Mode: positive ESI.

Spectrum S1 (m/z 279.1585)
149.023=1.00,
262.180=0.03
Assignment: Ion C16H23O4+, likely [M+H]+ of C16H22O4; structure open. Likely class: Benzene and substituted derivatives. It comes off at 1436 s.
Ranked candidates for C16H22O4 [M+H]+: 0.27 Dibutyl phthalate, CCCCOC(=O)c1ccccc1C(=O)OCCCC; 0.08 Diisobutyl phthalate, CC(C)COC(=O)c1ccccc1C(=O)OCC(C)C; 0.07 Octyl hydrogen phthalate, CCCCCCCCOC(=O)c1ccccc1C(=O)O; 0.58 something else
Assigned peaks: 149.023 = C8H5O3+

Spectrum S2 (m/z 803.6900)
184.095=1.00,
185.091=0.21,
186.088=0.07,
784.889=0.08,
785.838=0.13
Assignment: Ion formula probably C46H94N2O6P+. What was isolated is the M+2 isotope of that ion. It comes off at 1431 s.

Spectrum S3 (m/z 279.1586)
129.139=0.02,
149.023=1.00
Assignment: Ion C16H23O4+, likely [M+H]+ of C16H22O4; structure open. It comes off at 1426 s.
Ranked candidates for C16H22O4 [M+H]+: 0.27 Dibutyl phthalate, CCCCOC(=O)c1ccccc1C(=O)OCCCC; 0.08 Diisobutyl phthalate, CC(C)COC(=O)c1ccccc1C(=O)OCC(C)C; 0.07 Octyl hydrogen phthalate, CCCCCCCCOC(=O)c1ccccc1C(=O)O; 0.58 something else
Assigned peaks: 149.023 = C8H5O3+

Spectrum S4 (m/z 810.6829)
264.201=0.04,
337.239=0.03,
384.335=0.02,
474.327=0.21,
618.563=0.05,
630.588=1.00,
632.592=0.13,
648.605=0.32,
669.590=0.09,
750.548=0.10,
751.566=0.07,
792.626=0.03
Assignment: Composition C48H92NO8+; not identified further. This scan alone may not settle the call. It comes off at 1453 s.

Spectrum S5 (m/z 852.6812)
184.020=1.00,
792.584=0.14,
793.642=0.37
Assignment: Composition C50H95NO7P+; not identified further. This scan alone may not settle the call. It comes off at 1453 s.

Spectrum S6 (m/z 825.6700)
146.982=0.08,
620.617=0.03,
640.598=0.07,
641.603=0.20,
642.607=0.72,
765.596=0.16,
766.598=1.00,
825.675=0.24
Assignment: A weak lead: SM 41:1;O2, C46H93N2O6P, [M+Na]+. What was isolated is the M+2 isotope of that ion. It comes off at 1439 s.

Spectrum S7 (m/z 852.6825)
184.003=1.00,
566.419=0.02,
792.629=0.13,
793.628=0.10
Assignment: Likely the lipid PC O-42:4 (C50H94NO7P, [M+H]+). This scan alone may not settle the call. It comes off at 1443 s.
Assigned peaks: 792.629 = C47H87NO6P+ loss of C3H8O

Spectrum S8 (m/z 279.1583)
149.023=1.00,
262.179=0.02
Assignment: Ion C16H23O4+, likely [M+H]+ of C16H22O4; structure open. Likely class: Benzene and substituted derivatives. It comes off at 1447 s.
Ranked candidates for C16H22O4 [M+H]+: 0.29 Diisobutyl phthalate, CC(C)COC(=O)c1ccccc1C(=O)OCC(C)C; 0.08 Dibutyl phthalate, CCCCOC(=O)c1ccccc1C(=O)OCCCC; 0.07 Octyl hydrogen phthalate, CCCCCCCCOC(=O)c1ccccc1C(=O)O; 0.56 something else
Assigned peaks: 149.023 = C8H5O3+

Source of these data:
Organism or sample type: Homo sapiens
Acquired on: LTQ Velos ETD
Run details: clinical group: undiagnosed disease network participant (proband or relative); method: LC-MS/MS lipidomics, positive mode; material: blood plasma
Study: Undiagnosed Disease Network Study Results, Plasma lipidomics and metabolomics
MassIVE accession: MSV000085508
